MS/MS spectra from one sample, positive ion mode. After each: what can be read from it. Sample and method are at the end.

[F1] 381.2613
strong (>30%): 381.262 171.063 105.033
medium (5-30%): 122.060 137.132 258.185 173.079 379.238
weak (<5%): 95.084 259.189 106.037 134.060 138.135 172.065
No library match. Formula: undetermined. By mass alone: 137.132 C10H17+, 122.060 C7H8NO+. It comes off at 5.9 min.

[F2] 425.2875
strong (>30%): 425.287 [precursor] 215.089 [C8H16NaO5+]
medium (5-30%): 217.103 [C8H18NaO5+] 171.063 [C6H12NaO4+] 216.091
weak (<5%): 173.079 [C6H14NaO4+]
Ion C22H42NaO6+, likely [M+Na]+ of C22H42O6; structure open. (p = 0.76). It comes off at 5.9 min.

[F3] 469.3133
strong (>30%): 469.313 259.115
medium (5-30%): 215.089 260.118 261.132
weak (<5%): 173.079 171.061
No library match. Tentative formulas, best first: C24H46NaO7+, score 0.43. It comes off at 5.9 min.

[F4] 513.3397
strong (>30%): 513.340 [precursor]
medium (5-30%): 259.115 [C10H20NaO6+] 303.144 [C14H23O7+] 511.323 215.087 171.063 [C6H12NaO4+] 260.118 173.077 [C6H14NaO4+] 261.132 [C12H21O6+]
weak (<5%): 287.062 510.309 304.150 453.321 [C26H45O6+ loss of H5NaO2] 217.106 [C10H17O5+] 510.819 409.294 [C24H41O5+ loss of C2H9NaO3]
Best ion formula, uncertain: C26H50NaO8+. (p = 0.69). It comes off at 6.0 min.

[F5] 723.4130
strong (>30%): 723.413 [precursor] 602.362 [C41H48NO3+ loss of C2H7N3O3] 137.132 [C10H17+]
medium (5-30%): 448.224 258.186 154.159 [C10H20N+] 449.212 [C31H29O3+] 466.237 [C31H32NO3+] 302.174 [C18H24NO3+] 105.034 [C7H5O+] 284.166 603.364 148.039 [C8H6NO2+] 558.372 [C40H48NO+ loss of C3H7N3O5] 149.024 [C8H5O3+] 405.220 300.208 422.246 134.062 301.191 [C18H25N2O2+] 601.376 [C41H49N2O2+ loss of C2H6N2O4] 95.084
Ion C43H55N4O6+, likely [M+H]+ of C43H54N4O6; structure open. (p = 0.80). It comes off at 6.0 min.

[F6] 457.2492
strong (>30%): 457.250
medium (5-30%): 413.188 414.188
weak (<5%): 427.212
Ion formula C29H33N2O3+; adduct and structure open. This scan alone may not settle the call. It comes off at 6.1 min.

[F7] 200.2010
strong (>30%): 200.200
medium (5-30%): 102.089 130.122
Ion formula C12H26NO+; adduct and structure open. This scan alone may not settle the call. It comes off at 6.2 min.

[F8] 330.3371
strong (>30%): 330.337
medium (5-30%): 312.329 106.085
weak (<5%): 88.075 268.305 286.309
Ion formula C20H44NO2+; adduct and structure open. It comes off at 6.5 min.

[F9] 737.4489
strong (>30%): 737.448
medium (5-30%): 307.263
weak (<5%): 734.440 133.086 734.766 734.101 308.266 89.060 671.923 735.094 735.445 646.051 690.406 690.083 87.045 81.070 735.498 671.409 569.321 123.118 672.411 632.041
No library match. Formula: undetermined. By mass alone: 133.086 C6H13O3+, 89.060 C4H9O2+, 81.070 C6H9+. Possible markers: 133.086 (polyethylene glycol unit), 89.060 (polyethylene glycol unit). It comes off at 6.5 min.

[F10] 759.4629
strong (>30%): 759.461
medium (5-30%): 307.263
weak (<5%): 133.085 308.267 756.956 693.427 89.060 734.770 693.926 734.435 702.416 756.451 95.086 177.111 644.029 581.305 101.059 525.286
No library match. Formula: undetermined. By mass alone: 101.059 C5H9O2+, 95.086 C7H11+, 89.060 C4H9O2+. Possible markers: 89.060 (polyethylene glycol unit). It comes off at 6.5 min.

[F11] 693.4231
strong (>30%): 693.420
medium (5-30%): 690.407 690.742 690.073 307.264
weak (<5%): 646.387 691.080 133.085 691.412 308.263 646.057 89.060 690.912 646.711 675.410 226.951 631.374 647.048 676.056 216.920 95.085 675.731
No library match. Formula: undetermined. By mass alone: 95.085 C7H11+, 89.060 C4H9O2+. It comes off at 6.5 min.

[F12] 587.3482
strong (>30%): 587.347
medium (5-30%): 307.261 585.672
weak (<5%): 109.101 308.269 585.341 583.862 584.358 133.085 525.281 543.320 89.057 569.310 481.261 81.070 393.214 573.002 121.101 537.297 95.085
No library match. Formula: undetermined. By mass alone: 133.085 C6H13O3+, 121.101 C9H13+, 109.101 C8H13+, 95.085 C7H11+, 81.070 C6H9+. Possible markers: 133.085 (polyethylene glycol unit). It comes off at 6.5 min.

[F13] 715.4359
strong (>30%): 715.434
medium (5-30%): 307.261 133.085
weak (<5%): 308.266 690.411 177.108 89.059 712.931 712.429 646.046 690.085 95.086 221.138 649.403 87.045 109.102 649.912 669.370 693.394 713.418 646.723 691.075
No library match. Formula: undetermined. By mass alone: 89.059 C4H9O2+. Possible markers: 89.059 (polyethylene glycol unit). It comes off at 6.5 min.

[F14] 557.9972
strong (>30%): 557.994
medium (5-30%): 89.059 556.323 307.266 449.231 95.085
Best ion formula, uncertain: C17H13NNaO19+. It comes off at 6.5 min.

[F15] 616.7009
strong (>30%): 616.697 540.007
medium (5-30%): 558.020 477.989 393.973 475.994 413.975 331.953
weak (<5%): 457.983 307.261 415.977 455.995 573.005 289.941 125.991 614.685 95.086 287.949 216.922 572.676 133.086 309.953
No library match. Formula: undetermined. By mass alone: 133.086 C6H13O3+, 95.086 C7H11+. It comes off at 6.6 min.

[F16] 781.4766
strong (>30%): 781.476 [precursor]
medium (5-30%): 307.262 [C20H35O2+]
weak (<5%): 778.459 133.085 [C6H13O3+] 779.446 308.265 715.433 715.940 123.116 [C9H15+] 89.060 [C4H9O2+] 179.180 [C13H23+] 195.122 [C8H19O5+]
Best ion formula, uncertain: C42H69O13+. This scan alone may not settle the call. (p = 0.69). It comes off at 6.6 min.
Structure candidates for C42H68O13 [M+H]+, most likely first: 30% Saikosaponin A, CC1OC(OC2CCC3(C)C(CCC4(C)C3C=CC35OCC6(CCC(C)(C)CC63)C(O)CC45C)C2(C)CO)C(O)C(OC2OC(CO)C(O)C(O)C2O)C1O | 70% none of these

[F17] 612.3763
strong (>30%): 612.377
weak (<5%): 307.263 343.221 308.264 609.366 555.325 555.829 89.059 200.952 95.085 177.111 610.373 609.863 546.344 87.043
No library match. Formula: undetermined. By mass alone: 95.085 C7H11+, 89.059 C4H9O2+. Possible markers: 89.059 (polyethylene glycol unit). It comes off at 6.7 min.

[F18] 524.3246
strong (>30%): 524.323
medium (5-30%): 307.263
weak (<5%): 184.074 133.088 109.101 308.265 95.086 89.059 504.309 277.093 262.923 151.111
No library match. Formula: undetermined. By mass alone: 109.101 C8H13+, 95.086 C7H11+, 89.059 C4H9O2+. Possible markers: 89.059 (polyethylene glycol unit). It comes off at 6.7 min.

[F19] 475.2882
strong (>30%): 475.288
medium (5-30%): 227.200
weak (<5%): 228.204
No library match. Tentative formulas, best first: C22H44NaO9+, score 0.14; C28H43O4S+, score 0.14. It comes off at 6.9 min.

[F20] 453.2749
strong (>30%): 453.275 [precursor] 227.201 [C14H27O2+]
medium (5-30%): 228.203
weak (<5%): 89.060
Tentatively Repaglinide, CCOc1cc(CC(=O)NC(CC(C)C)c2ccccc2N2CCCCC2)ccc1C(=O)O (C27H36N2O4, [M+H]+). This scan alone may not settle the call. (p = 0.56). It comes off at 6.9 min.
Structure candidates for C27H36N2O4 [M+H]+, most likely first: 56% Repaglinide, CCOc1cc(CC(=O)NC(CC(C)C)c2ccccc2N2CCCCC2)ccc1C(=O)O | 44% none of these

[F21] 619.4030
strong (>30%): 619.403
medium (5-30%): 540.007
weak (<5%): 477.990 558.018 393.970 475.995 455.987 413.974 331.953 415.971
Best ion formula, uncertain: C30H60NaO11+. It comes off at 7.0 min.

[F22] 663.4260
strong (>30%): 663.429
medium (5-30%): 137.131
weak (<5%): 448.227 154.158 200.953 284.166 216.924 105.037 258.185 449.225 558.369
Best ion formula, uncertain: C32H64NaO12+. This scan alone may not settle the call. It comes off at 7.0 min.

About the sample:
Source given for the study: Marine Sediment
Acquired on: impact
Sample metadata: method: C18 RP-UHPLC, positive mode, Bruker maXis Impact; extract: 50% methanol; material: marine reef sediment
Study: SEED Sediment Samples Dec 2018
Accession: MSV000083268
